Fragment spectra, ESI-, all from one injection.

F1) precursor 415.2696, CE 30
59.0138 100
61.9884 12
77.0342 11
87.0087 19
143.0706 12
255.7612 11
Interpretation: Best ion formula, uncertain: C22H39O7-. (p = 0.74) The spectrum may be mixed. Observed at 1.0 min.
Annotated peaks: 59.0138: C2H3O2-; 87.0087: C3H3O3-; 143.0706: C7H11O3-

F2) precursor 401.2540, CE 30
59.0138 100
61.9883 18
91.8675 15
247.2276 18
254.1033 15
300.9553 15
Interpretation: Best ion formula, uncertain: C21H37O7-. (p = 0.59) The spectrum may be mixed. Observed at 1.0 min.
Annotated peaks: 59.0138: C2H3O2-; 247.2276: C14H31O3-

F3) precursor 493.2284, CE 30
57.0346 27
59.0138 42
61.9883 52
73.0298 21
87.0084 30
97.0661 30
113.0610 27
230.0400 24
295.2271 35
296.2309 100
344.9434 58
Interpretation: Formula: undetermined. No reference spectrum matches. The spectrum may be mixed. Observed at 1.2 min.

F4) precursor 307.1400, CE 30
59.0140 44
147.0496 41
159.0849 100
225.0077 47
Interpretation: Best ion formula, uncertain: C13H23O8-. Another ion of the same compound would help confirm this. Much of the strong signal is not assigned to this ion. The spectrum may be mixed. Observed at 1.3 min.

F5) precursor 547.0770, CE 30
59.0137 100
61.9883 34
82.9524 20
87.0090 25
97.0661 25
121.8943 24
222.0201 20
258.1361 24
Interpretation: Formula: undetermined. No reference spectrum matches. The spectrum may be mixed. Observed at 1.5 min.

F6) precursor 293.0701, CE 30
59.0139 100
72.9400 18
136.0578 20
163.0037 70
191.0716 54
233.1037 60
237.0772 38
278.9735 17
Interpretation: Formula candidates: C11H17O7S-, score 0.12. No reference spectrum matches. The spectrum may be mixed. Observed at 1.5 min.

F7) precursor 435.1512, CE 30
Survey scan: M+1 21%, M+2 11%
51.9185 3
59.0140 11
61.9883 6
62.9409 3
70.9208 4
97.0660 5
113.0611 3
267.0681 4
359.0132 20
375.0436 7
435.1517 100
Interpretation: Formula: undetermined. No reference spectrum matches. Observed at 2.2 min.

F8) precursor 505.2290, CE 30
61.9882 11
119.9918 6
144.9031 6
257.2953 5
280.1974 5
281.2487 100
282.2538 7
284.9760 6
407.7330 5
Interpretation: Formula candidates: C27H38ClN2O3S-, score 0.12. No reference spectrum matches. The spectrum may be mixed. Observed at 2.6 min.

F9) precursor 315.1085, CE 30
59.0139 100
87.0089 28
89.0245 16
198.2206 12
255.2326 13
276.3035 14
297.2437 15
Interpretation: Formula candidates: C14H19O8-, score 0.61. If C14H19O8-: assigned ions: 89.0245 C3H5O3-, 87.0089 C3H3O3-, 59.0139 C2H3O2-. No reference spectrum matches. The spectrum may be mixed. Observed at 2.8 min.

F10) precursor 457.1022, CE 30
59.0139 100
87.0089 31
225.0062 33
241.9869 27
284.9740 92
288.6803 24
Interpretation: Formula candidates: C20H26ClN2O4S2-, score 0.11. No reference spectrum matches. The spectrum may be mixed. Observed at 3.1 min.

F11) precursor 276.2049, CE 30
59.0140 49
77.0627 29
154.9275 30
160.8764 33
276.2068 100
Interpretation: The ion is C18H27O2-. What was isolated is the M+1 isotope of that ion. Observed at 3.2 min.

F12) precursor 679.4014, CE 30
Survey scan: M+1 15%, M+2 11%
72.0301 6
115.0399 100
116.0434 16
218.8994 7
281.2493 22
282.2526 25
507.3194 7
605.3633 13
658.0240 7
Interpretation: Best ion formula, uncertain: C33H61NO11P-. Observed at 3.4 min.

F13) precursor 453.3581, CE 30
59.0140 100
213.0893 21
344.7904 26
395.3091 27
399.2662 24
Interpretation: Best ion formula, uncertain: C27H49O5-. A better scan would help confirm this. (p = 0.71) The spectrum may be mixed. Observed at 3.8 min.
Annotated peaks: 59.0140: C2H3O2-

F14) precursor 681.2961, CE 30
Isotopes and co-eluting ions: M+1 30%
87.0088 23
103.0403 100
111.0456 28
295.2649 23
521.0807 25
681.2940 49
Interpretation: Formula: undetermined. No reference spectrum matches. Observed at 3.8 min.

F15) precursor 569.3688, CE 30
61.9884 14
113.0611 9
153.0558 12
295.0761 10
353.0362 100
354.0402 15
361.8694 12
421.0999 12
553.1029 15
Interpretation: Formula: undetermined. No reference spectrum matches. The spectrum may be mixed. Observed at 4.2 min.

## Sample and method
Organism or sample type: Caenorhabditis elegans
MS platform: Thermo Orbitrap ID-X Tribrid
Sample metadata: medium: NGM plates with OP50, 51 mM NaCl; genotype: osm-8(dr170) mutant; method: negative mode lipidomics, C18; material: whole worms (day 1 adults); time: day 1 adult; chromatography: Reversed phase; Thermo Accucore Vanquish C18+ UHPLC (100 x 2.1mm, 1.5um)
Study: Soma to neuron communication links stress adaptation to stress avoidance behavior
